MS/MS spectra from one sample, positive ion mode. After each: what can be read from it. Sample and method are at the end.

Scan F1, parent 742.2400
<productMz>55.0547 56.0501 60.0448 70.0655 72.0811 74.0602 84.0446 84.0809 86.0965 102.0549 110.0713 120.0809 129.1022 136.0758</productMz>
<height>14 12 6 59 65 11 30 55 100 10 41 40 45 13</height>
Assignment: Formula: undetermined. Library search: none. Observed at 265 s.

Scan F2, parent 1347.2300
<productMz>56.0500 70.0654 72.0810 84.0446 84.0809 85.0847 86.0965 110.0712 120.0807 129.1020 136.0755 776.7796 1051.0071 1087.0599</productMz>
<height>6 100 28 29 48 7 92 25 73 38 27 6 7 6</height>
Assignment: Formula: undetermined. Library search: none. Observed at 270 s.

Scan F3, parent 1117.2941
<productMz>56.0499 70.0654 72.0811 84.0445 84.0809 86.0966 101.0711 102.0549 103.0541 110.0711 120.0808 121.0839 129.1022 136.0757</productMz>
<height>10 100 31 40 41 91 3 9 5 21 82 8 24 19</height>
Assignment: Formula: undetermined. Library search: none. Observed at 270 s.

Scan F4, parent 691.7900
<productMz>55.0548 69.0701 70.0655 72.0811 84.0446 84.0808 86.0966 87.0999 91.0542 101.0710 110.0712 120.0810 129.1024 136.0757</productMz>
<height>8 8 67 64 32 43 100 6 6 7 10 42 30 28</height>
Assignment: Formula: undetermined. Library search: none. Observed at 276 s.

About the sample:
Sample origin: Mus musculus
Acquired on: Q Exactive
Material: uterus
Extract: methanol-water (1:1)
Sex: female
Method: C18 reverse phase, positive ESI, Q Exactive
Study: ABX 3D Mouse Plates 17-21
Repository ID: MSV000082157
